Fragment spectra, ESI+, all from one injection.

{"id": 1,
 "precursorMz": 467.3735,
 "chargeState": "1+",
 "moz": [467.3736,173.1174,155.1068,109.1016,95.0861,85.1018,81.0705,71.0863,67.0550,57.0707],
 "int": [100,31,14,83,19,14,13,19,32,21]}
Best ion formula, uncertain: C28H51O5+. RT 7.8 min.
Fragment ions: 467.3736 precursor | 173.1174 C9H17O3+ | 155.1068 C9H15O2+ | 109.1016 C8H13+ | 95.0861 C7H11+ | 85.1018 C6H13+ | 81.0705 C6H9+ | 71.0863 C5H11+ | 67.0550 C5H7+ | 57.0707 C4H9+

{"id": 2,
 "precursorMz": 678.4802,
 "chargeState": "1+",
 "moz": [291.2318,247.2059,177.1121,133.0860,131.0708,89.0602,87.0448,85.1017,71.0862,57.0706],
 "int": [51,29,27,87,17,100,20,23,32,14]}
[M+NH4]+ of C35H64O11; a weak lead is CC(C)CCCCCCc1ccc(OCCOCCOCCOCCOCCOCCOCCOCCOCCOCCO)cc1 or something close to it. Class: Phenol ethers. RT 6.7 min.
Fragment ions: 291.2318 C19H31O2+ | 247.2059 C17H27O+ | 177.1121 C8H17O4+ | 133.0860 C6H13O3+ | 131.0708 C6H11O3+ | 89.0602 C4H9O2+ | 87.0448 C4H7O2+ | 85.1017 C6H13+ | 71.0862 C5H11+ | 57.0706 C4H9+
Structure candidates for C35H64O11 [M+NH4]+, most likely first: CCCCCCCCCc1ccc(OCCOCCOCCOCCOCCOCCOCCOCCOCCOCCO)cc1: 0.29 | CCCCCCC(C)(C)c1ccc(OCCOCCOCCOCCOCCOCCOCCOCCOCCOCCO)cc1: 0.14 | CC(C)C(C)CC(C)(C)c1ccc(OCCOCCOCCOCCOCCOCCOCCOCCOCCOCCO)cc1: 0.06 | CC(C)CCCCCCc1ccc(OCCOCCOCCOCCOCCOCCOCCOCCOCCOCCO)cc1: 0.03 | something else: 0.48

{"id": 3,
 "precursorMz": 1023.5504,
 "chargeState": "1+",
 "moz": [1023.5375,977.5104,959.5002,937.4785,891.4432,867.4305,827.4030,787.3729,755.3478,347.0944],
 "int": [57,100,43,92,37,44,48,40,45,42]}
Precursor loses C2H6O to 977.5104. RT 8.0 min.

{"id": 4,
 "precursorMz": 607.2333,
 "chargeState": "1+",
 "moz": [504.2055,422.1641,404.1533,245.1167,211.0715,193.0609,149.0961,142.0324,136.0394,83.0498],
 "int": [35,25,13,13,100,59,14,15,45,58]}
Precursor loses C8H13NO5 to 404.1533. Low-mass fragments fit 83.0498 C5H7O+. RT 6.7 min.

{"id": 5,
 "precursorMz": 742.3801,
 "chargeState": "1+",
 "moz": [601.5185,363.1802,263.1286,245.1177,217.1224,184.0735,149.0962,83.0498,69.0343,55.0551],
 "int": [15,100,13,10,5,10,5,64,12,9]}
Low-mass fragments fit 83.0498 C5H7O+, 69.0343 C4H5O+. Tentative formulas, best first: C40H56NO12+ 0.30. RT 7.6 min.

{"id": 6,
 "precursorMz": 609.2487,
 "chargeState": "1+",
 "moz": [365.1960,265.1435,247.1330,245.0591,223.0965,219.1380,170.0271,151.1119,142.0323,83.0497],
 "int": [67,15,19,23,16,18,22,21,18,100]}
Best ion formula, uncertain: C28H42NaO13+. This scan alone may not settle the call. RT 6.5 min.
Fragment ions: 365.1960 C20H29O6+ | 265.1435 C15H21O4+ | 247.1330 C15H19O3+ | 245.0591 C17H9O2+ | 223.0965 C12H15O4+ | 219.1380 C14H19O2+ | 151.1119 C10H15O+ | 83.0497 C5H7O+

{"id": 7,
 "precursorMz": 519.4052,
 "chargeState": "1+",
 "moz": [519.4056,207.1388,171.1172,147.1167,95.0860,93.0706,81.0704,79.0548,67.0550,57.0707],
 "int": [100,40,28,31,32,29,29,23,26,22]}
Best ion formula, uncertain: C32H55O5+. RT 7.3 min.
Fragment ions: 519.4056 precursor | 207.1388 C13H19O2+ | 171.1172 C13H15+ | 147.1167 C11H15+ | 95.0860 C7H11+ | 93.0706 C7H9+ | 81.0704 C6H9+ | 79.0548 C6H7+ | 67.0550 C5H7+ | 57.0707 C4H9+

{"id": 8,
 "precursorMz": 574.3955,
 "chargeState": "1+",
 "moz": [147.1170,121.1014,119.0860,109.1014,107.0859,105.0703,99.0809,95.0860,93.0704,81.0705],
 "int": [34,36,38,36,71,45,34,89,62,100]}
Tentative formulas, best first: C30H56NO9+ 0.75. Assuming C30H56NO9+: main product ions: 147.1170 C11H15+, 121.1014 C9H13+, 119.0860 C9H11+, 109.1014 C8H13+, 107.0859 C8H11+, 105.0703 C8H9+, 99.0809 C6H11O+, 95.0860 C7H11+, 93.0704 C7H9+, 81.0705 C6H9+. RT 7.5 min.

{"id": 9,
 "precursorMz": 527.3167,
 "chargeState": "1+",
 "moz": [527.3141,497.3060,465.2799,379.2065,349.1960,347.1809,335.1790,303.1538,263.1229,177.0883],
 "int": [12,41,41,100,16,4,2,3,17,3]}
Precursor loses CH2O to 497.3060. RT 7.7 min.

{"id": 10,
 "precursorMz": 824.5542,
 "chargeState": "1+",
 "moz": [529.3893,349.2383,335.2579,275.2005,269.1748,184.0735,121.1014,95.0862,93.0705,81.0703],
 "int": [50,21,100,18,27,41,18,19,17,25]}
Low-mass fragments fit 121.1014 C9H13+, 95.0862 C7H11+, 93.0705 C7H9+, 81.0703 C6H9+. RT 7.6 min.

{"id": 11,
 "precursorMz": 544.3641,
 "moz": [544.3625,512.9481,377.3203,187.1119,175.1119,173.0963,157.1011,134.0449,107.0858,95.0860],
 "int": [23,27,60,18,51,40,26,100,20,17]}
C32H50NO6+; most likely C32H49NO6 as [M+H]+. No structure assigned. RT 7.6 min.
Fragment ions: 544.3625 precursor | 377.3203 C28H41+ | 187.1119 C13H15O+ | 175.1119 C12H15O+ | 173.0963 C12H13O+ | 157.1011 C12H13+ | 134.0449 C4H8NO4+ | 107.0858 C8H11+ | 95.0860 C7H11+

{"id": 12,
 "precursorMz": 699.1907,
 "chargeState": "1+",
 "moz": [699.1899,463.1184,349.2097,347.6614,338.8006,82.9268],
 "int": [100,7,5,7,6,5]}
Best ion formula, uncertain: C32H36NaO16+. This ion alone may not settle the call. RT 6.7 min.

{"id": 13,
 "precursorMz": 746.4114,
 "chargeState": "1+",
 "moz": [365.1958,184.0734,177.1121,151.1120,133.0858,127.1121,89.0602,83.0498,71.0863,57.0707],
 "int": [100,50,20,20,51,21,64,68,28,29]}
Low-mass fragments fit 151.1120 C10H15O+, 127.1121 C8H15O+, 89.0602 C4H9O2+, 83.0498 C5H7O+, 71.0863 C5H11+, 57.0707 C4H9+. Possible markers: 89.0602 (polyethylene glycol unit). Tentative formulas, best first: C40H60NO12+ 0.50. RT 7.7 min.

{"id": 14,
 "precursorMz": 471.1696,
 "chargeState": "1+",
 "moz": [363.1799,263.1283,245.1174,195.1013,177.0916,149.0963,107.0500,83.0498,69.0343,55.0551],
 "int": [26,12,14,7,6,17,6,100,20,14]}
Low-mass fragments fit 149.0963 C10H13O+, 107.0500 C7H7O+, 83.0498 C5H7O+, 69.0343 C4H5O+, 55.0551 C4H7+. Tentative formulas, best first: C23H27N4O5S+ 0.10. RT 6.4 min.

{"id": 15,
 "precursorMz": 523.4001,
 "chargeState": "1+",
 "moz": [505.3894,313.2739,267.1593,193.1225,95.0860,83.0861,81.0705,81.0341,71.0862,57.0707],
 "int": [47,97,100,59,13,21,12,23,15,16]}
C31H55O6+; most likely C31H54O6 as [M+H]+. No structure assigned. RT 7.9 min.
Fragment ions: 505.3894 C31H53O5+ | 313.2739 C19H37O3+ | 267.1593 C15H23O4+ | 193.1225 C12H17O2+ | 95.0860 C7H11+ | 83.0861 C6H11+ | 81.0705 C6H9+ | 81.0341 C5H5O+ | 71.0862 C5H11+ | 57.0707 C4H9+

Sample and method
Source: Ratibida pinnata
Instrument: Orbitrap Fusion
Study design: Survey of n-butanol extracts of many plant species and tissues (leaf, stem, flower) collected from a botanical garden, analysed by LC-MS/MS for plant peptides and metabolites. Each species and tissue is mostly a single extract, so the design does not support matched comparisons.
Sample metadata: setting: botanical garden, adult live plants; material: flower
Data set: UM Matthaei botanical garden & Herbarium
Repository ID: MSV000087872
